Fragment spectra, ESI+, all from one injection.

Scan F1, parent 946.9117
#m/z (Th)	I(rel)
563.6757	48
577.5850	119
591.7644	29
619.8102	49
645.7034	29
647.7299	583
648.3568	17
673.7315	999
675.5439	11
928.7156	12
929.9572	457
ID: Ion formula probably C61H120NO5+. A better scan would help confirm this. Observed at 4439 s.

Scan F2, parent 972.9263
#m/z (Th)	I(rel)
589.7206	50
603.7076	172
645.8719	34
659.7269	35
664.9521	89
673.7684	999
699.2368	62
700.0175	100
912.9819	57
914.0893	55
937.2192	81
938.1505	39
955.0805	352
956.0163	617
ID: Ion formula probably C63H122NO5+. A better scan would help confirm this. Observed at 4440 s.

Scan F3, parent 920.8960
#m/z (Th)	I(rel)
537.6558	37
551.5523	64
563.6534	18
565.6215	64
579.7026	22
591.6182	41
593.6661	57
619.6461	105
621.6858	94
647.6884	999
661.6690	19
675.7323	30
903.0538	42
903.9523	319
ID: Ion formula probably C59H118NO5+. A better scan would help confirm this. Observed at 4441 s.

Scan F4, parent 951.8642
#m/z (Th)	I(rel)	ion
95.0853	30	C7H11+
97.1009	88	C7H13+
109.1010	22	C8H13+
111.1167	46	C8H15+
123.1167	13	C9H15+
125.1324	14	C9H17+
647.6333	32
648.6389	15
669.6161	24
670.6179	10
673.6480	15
695.6288	15	C45H84NaO3+
696.6346	9
951.8709	999	precursor
ID: Ion formula probably C61H116NaO5+. Another ion of the same compound would help confirm this. Observed at 4441 s.

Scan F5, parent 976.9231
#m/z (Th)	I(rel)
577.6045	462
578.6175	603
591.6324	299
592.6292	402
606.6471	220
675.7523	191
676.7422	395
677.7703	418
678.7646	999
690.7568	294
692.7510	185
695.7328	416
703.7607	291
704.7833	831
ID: Ion formula probably C62H122NO6+. Observed at 4443 s.

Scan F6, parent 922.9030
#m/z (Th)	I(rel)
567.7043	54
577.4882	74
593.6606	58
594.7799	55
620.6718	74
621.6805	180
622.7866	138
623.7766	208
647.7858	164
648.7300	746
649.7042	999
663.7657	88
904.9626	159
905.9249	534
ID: Ion formula probably C59H118NO5+. The selected precursor is its M+2 isotope peak. Observed at 4445 s.

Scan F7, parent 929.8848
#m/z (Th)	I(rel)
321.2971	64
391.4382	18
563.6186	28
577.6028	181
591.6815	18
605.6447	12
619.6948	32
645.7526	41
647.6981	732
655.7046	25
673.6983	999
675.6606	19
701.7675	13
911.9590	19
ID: Ion formula probably C61H117O5+. Another ion of the same compound would help confirm this. Much of the strong signal is not assigned to this ion. Observed at 4445 s.

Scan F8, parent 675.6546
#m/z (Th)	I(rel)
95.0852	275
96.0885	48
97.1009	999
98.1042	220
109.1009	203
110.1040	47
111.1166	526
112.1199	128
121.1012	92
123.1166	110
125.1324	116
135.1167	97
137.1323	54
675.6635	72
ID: Fragments with one fitting formula: 137.1323 C10H17+, 135.1167 C10H15+, 125.1324 C9H17+, 123.1166 C9H15+, 121.1012 C9H13+, 111.1166 C8H15+, 109.1009 C8H13+, 97.1009 C7H13+, 95.0852 C7H11+. No confident formula. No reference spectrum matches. Observed at 4446 s.

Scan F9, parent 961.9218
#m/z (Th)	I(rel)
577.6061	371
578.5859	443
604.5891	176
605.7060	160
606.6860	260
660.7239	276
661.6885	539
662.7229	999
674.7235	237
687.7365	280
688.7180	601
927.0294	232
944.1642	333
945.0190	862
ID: Ion formula probably C61H121N2O5+. Another ion of the same compound would help confirm this. Observed at 4451 s.

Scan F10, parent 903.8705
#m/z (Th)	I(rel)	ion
95.0852	92	C7H11+
97.1009	257	C7H13+
109.1010	96	C8H13+
111.1167	177	C8H15+
125.1323	46	C9H17+
184.0730	67
239.2370	51	C16H31O+
257.2473	999	C16H33O2+
265.2519	64	C18H33O+
285.2792	127	C18H37O2+
551.5023	71	C35H67O4+
603.5349	82
604.5377	193
647.6334	80	C43H83O3+
ID: Ion formula probably C59H115O5+. Observed at 4451 s.

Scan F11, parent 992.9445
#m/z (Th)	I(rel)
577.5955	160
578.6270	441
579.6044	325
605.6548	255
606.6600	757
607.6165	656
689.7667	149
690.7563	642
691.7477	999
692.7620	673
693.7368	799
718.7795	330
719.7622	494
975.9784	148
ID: Ion formula probably C63H124NO6+. The selected precursor is its M+2 isotope peak. Observed at 4456 s.

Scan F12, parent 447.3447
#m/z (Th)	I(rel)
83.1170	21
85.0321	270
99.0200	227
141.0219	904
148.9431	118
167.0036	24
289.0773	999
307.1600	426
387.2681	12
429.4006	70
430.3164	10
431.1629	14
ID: Ion formula probably C28H47O4+. A better scan would help confirm this. Much of the strong signal is not assigned to this ion. Observed at 4457 s.

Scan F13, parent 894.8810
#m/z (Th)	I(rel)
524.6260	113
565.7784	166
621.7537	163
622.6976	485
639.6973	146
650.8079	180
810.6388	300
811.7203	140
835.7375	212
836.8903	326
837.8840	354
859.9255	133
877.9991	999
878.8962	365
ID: Ion formula probably C57H116NO5+. A better scan would help confirm this. Observed at 4458 s.

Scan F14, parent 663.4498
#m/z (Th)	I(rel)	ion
95.0852	250	C7H11+
97.1009	390	C7H13+
98.1040	66
109.1010	170	C8H13+
111.1166	183	C8H15+
123.1164	100	C9H15+
125.1325	56	C9H17+
338.3778	174
356.3881	611
357.3912	167
439.2029	163	C26H32O4P+
495.2653	999	C30H40O4P+
551.3279	552	C34H48O4P+
607.3929	117	C38H56O4P+ (C4H8 lost)
ID: Ion formula probably C42H64O4P+. Observed at 4458 s.
Candidates for C42H63O4P [M+H]+, with the chance of each: Tris(2,4-di-tert-butylphenyl)phosphate, CC(C)(C)c1ccc(OP(=O)(Oc2ccc(C(C)(C)C)cc2C(C)(C)C)Oc2ccc(C(C)(C)C)cc2C(C)(C)C)c(C(C)(C)C)c1 21%; other 79%

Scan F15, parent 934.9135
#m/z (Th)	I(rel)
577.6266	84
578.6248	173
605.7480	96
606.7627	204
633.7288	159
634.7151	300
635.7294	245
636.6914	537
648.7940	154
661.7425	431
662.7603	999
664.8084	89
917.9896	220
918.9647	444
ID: Ion formula probably C60H120NO5+. A better scan would help confirm this. Observed at 4463 s.

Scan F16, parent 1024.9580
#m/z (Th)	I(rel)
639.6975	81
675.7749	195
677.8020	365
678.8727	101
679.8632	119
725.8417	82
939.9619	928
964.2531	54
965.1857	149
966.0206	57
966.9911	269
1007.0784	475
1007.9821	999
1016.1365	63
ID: Ion formula probably C67H126NO5+. A better scan would help confirm this. Observed at 4469 s.

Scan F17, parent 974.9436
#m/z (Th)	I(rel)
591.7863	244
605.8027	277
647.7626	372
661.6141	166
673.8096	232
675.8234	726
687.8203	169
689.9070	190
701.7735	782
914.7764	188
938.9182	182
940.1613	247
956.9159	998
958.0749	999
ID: Ion formula probably C63H124NO5+. A better scan would help confirm this. Observed at 4471 s.

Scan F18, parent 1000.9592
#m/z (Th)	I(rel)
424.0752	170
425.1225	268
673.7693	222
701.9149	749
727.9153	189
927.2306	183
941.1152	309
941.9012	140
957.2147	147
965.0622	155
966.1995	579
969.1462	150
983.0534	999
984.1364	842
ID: Ion formula probably C65H126NO5+. A better scan would help confirm this. Observed at 4473 s.

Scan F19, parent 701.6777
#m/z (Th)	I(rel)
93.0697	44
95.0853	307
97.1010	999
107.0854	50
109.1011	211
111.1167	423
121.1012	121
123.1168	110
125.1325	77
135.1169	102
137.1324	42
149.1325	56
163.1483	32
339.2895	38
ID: Tentative formulas, best first: C47H89O3+ (97% of fragment height). Top candidate: [M+H]+ of C47H88O3. Under C47H89O3+: peaks explained: 149.1325 C11H17+, 137.1324 C10H17+, 135.1169 C10H15+, 125.1325 C9H17+, 123.1168 C9H15+, 121.1012 C9H13+, 111.1167 C8H15+, 109.1011 C8H13+, 107.0854 C8H11+, 97.1010 C7H13+, 95.0853 C7H11+, 93.0697 C7H9+. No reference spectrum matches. Observed at 4474 s.

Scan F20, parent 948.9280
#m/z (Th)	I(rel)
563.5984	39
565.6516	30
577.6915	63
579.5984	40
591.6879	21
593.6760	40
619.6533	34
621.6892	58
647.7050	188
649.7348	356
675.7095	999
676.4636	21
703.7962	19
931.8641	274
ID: Ion formula probably C61H122NO5+. A better scan would help confirm this. Observed at 4478 s.

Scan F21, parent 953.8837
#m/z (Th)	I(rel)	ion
95.0853	22	C7H11+
97.1010	39	C7H13+
109.1011	18	C8H13+
111.1167	19	C8H15+
123.1169	11	C9H15+
239.2368	11	C16H31O+
647.6332	9
649.6494	22	C43H85O3+
650.6523	10
671.6309	15
675.6642	14
676.6692	8
697.6476	14	C45H86NaO3+
953.8854	999	precursor
ID: Ion formula probably C61H118NaO5+. Observed at 4481 s.

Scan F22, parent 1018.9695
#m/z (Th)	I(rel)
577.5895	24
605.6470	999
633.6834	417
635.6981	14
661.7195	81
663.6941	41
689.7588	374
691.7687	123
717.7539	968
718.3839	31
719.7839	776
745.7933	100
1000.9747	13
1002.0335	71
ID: Ion formula probably C65H128NO6+. Observed at 4486 s.

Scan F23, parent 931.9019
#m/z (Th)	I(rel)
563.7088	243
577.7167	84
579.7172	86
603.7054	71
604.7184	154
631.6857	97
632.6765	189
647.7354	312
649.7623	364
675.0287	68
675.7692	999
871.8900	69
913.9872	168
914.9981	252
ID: Ion formula probably C61H119O5+. A better scan would help confirm this. Observed at 4489 s.

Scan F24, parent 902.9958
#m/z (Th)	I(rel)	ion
296.3315	34	C20H42N+
352.3938	62	C24H50N+
576.6439	32	C40H82N+
590.6597	407	C41H84N+
591.6627	150
594.6542	39	C40H84NO+
618.6913	18	C43H88N+
632.7067	16	C44H90N+
646.7226	186	C45H92N+
647.7260	79
650.7181	16	C44H92NO+
884.9893	171	C62H126N+ (H2O lost)
885.9924	113
902.9980	999	precursor
ID: Ion formula probably C62H128NO+. Observed at 4490 s.
Candidates for C62H127NO [M+H]+, with the chance of each: CCCCCCCCCCCCCCCCCCCCCC[N+]([O-])(CCCCCCCCCCCCCCCCCC)CCCCCCCCCCCCCCCCCCCCCC (in silico) 17%; other 83%

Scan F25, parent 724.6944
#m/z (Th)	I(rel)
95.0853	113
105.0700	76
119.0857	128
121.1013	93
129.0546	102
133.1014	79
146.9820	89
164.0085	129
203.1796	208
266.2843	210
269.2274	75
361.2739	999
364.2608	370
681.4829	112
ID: Ion formula probably C49H90NO2+. A better scan would help confirm this. Observed at 4494 s.

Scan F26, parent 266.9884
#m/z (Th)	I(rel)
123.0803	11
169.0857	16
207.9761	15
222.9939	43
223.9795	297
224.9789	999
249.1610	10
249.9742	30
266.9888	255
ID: Likely inorganic or metal-containing ion. Observed at 4498 s.

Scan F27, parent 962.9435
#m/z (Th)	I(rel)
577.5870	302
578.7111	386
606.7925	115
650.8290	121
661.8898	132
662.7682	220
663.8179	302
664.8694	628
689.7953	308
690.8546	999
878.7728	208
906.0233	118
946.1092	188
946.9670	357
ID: Ion formula probably C62H124NO5+. A better scan would help confirm this. Observed at 4503 s.

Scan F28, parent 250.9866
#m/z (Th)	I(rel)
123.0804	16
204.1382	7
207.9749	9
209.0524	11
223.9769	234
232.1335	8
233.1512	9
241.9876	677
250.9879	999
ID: Likely inorganic or metal-containing ion. Observed at 4505 s.

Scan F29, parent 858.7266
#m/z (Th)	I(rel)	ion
184.0154	999	C7H7NO3P+
504.4628	48
594.7462	30
601.7155	34
602.5153	54
675.7396	34
785.0135	21
798.8976	60
799.8183	60
801.0159	25
822.7692	41
840.1339	59
840.9201	273
841.9495	66
ID: A weak lead: PC O-42:1, C50H100NO7P, [M+H]+. A better scan would help confirm this. Observed at 4507 s.

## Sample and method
Sample origin: Homo sapiens
Mass spectrometer: LTQ Orbitrap Velos
Time: 7 hours
Method: lipidomics, positive mode
Material: Calu-3 2B4 cells
Treatment: MERS-CoV delta35 mutant infection
Study: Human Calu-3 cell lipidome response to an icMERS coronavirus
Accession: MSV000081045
